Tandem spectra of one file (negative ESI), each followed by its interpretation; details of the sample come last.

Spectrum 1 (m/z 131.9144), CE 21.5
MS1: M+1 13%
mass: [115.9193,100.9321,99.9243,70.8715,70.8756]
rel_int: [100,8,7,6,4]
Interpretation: Likely inorganic or metal-containing ion. A better scan would help confirm this. Retention 1255 s.

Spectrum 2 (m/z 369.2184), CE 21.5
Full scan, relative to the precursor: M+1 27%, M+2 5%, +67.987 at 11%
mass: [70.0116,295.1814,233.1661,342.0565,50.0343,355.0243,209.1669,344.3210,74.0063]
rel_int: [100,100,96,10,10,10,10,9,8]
label: [null,"C19H23N2O- loss of C3H6O2","C14H21N2O-",null,null,null,"C12H21N2O-",null,null]
Interpretation: Best ion formula, uncertain: C22H29N2O3-. A better scan would help confirm this. Retention 1249 s.

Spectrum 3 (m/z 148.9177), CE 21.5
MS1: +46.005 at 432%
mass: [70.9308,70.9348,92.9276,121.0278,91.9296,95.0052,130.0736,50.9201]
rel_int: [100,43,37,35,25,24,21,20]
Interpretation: Likely inorganic or metal-containing ion. A better scan would help confirm this. Retention 1250 s.

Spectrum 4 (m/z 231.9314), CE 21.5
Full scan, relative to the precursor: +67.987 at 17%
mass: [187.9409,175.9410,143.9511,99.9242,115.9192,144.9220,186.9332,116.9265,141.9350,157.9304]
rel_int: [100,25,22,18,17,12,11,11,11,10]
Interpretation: Likely inorganic or metal-containing ion. Retention 1260 s.

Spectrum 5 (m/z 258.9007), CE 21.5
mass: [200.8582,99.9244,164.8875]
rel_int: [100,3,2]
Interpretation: Likely inorganic or metal-containing ion. A better scan would help confirm this. Retention 1249 s.

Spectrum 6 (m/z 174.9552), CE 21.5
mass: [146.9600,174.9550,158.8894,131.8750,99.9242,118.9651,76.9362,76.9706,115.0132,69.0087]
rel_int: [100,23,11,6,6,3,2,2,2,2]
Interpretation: Likely inorganic or metal-containing ion. Retention 1248 s.

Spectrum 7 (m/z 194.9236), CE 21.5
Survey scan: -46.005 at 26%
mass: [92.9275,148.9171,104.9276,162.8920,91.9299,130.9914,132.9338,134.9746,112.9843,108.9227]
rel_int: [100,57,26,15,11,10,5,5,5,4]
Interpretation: Likely inorganic or metal-containing ion. Retention 1260 s.

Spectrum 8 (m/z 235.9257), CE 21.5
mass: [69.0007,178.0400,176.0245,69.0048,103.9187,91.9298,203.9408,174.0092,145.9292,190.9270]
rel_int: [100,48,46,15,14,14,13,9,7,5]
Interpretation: Likely inorganic or metal-containing ion. A better scan would help confirm this. The spectrum may be mixed. Retention 1250 s.

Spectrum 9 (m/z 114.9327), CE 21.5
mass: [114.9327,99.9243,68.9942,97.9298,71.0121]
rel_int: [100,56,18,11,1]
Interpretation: Likely inorganic or metal-containing ion. A better scan would help confirm this. Retention 1247 s.

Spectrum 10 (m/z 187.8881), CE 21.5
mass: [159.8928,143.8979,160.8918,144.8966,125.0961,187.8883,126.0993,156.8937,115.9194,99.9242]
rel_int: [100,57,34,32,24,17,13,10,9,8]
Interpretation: Likely inorganic or metal-containing ion. Retention 1244 s.

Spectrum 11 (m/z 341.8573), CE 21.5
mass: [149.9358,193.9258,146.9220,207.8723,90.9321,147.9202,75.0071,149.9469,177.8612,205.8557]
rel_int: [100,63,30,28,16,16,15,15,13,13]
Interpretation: Likely inorganic or metal-containing ion. Retention 1256 s.

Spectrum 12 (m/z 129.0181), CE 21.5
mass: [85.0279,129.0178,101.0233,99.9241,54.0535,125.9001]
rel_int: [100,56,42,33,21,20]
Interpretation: Likely inorganic or metal-containing ion. A better scan would help confirm this. The spectrum may be mixed. Retention 1245 s.

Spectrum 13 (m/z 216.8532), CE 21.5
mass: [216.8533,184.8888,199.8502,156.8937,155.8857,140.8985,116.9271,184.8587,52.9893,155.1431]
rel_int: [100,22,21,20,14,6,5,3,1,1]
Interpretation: Likely inorganic or metal-containing ion. The spectrum may be mixed. Retention 1248 s.

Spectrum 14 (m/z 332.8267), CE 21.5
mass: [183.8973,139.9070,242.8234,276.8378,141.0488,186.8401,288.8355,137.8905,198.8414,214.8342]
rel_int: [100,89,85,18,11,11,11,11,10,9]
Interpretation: Likely inorganic or metal-containing ion. Retention 1252 s.

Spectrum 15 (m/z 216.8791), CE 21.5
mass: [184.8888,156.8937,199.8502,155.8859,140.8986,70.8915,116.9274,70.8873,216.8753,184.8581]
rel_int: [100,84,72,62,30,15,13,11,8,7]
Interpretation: Likely inorganic or metal-containing ion. The spectrum may be mixed. Retention 1248 s.

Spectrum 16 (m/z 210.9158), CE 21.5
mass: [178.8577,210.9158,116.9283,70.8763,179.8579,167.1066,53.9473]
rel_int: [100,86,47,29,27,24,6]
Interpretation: Likely inorganic or metal-containing ion. The spectrum may be mixed. Retention 1248 s.

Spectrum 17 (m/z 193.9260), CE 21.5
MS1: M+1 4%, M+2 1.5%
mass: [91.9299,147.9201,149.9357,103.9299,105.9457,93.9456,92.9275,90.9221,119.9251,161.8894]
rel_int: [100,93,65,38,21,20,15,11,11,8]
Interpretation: Likely inorganic or metal-containing ion. Retention 1249 s.

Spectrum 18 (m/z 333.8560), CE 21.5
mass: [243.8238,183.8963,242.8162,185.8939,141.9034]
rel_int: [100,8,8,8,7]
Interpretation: Likely inorganic or metal-containing ion. Retention 1250 s.

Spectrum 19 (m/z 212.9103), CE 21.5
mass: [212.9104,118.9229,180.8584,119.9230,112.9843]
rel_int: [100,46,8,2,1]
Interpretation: Likely inorganic or metal-containing ion. Retention 1251 s.

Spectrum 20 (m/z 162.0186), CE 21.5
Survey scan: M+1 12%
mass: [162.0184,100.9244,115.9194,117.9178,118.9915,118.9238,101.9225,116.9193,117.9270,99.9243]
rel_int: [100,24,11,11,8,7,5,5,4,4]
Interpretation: Likely inorganic or metal-containing ion. Retention 1248 s.

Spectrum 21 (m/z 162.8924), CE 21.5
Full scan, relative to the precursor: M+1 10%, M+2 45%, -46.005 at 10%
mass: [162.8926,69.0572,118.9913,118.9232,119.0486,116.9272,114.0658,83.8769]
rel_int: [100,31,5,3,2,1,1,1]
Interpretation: Likely inorganic or metal-containing ion. A better scan would help confirm this. Retention 1252 s.

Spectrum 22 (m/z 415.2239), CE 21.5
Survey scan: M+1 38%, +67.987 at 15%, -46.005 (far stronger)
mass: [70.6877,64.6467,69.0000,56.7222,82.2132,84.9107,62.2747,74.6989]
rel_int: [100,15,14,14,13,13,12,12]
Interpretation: Best ion formula, uncertain: C23H31N2O5-. A better scan would help confirm this. Much of the strong signal is not assigned to this ion. Retention 1261 s.

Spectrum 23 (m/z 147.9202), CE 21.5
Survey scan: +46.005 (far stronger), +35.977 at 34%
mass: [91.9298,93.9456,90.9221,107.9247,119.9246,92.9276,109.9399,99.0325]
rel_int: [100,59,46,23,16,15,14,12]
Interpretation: Likely inorganic or metal-containing ion. Retention 1243 s.

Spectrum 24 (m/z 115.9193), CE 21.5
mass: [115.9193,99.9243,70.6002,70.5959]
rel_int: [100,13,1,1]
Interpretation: Likely inorganic or metal-containing ion. A better scan would help confirm this. Retention 1260 s.

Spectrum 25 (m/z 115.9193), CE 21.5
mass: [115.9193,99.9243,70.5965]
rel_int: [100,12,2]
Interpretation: Likely inorganic or metal-containing ion. A better scan would help confirm this. Retention 1249 s.

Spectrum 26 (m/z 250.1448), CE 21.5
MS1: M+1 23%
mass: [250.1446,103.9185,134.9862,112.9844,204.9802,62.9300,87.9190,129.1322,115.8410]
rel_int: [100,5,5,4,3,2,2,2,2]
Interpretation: Likely inorganic or metal-containing ion. Retention 1252 s.

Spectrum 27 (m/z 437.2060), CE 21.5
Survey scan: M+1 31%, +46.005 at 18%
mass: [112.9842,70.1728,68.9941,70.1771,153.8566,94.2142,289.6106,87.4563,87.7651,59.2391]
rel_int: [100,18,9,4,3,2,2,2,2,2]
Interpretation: Best ion formula, uncertain: C23H30N2NaO5-. This ion alone may not settle the call. Retention 1251 s.

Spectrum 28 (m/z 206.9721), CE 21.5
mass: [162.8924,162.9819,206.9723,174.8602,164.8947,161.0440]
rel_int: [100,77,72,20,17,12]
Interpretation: Likely inorganic or metal-containing ion. The spectrum may be mixed. Retention 1256 s.

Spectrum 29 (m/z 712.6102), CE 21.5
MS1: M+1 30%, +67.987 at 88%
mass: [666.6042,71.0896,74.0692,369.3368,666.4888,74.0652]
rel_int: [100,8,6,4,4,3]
label: ["C41H80NO5- loss of CH2O2",null,null,null,null,null]
Interpretation: The ion is C42H82NO7-. A better scan would help confirm this. Retention 1246 s.

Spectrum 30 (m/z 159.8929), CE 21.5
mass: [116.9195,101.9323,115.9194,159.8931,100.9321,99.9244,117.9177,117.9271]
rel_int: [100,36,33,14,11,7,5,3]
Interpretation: Likely inorganic or metal-containing ion. The spectrum may be mixed. Retention 1248 s.

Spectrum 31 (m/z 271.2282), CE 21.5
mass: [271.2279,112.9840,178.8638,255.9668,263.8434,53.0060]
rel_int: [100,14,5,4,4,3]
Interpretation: Best ion formula, uncertain: C16H31O3-. A better scan would help confirm this. Retention 1253 s.

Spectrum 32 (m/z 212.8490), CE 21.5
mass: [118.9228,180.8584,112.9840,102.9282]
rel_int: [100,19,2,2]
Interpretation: Likely inorganic or metal-containing ion. The spectrum may be mixed. Retention 1250 s.

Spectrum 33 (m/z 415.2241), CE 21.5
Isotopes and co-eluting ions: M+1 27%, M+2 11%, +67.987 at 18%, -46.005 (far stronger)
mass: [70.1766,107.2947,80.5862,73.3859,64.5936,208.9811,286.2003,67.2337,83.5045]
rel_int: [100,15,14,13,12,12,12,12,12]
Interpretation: Best ion formula, uncertain: C23H31N2O5-. A better scan would help confirm this. Much of the strong signal is not assigned to this ion. Retention 1250 s.

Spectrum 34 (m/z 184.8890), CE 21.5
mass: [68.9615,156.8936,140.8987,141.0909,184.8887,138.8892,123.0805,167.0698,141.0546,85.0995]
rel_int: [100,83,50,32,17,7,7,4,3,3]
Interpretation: Likely inorganic or metal-containing ion. The spectrum may be mixed. Retention 1252 s.

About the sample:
Organism: Solanum lycopersicum
Instrument: Thermo Q Exactive Plus Orbitrap
This injection: extract: isopropanol/chloroform/methanol lipid extraction; method: C30 reversed phase, negative mode; strain: Moneymaker; treatment: hypoxia (48 h waterlogging); material: roots; chromatography: Reversed phase; Thermo Accucore C30 (150 x 2.1mm,2.6um)
Dataset: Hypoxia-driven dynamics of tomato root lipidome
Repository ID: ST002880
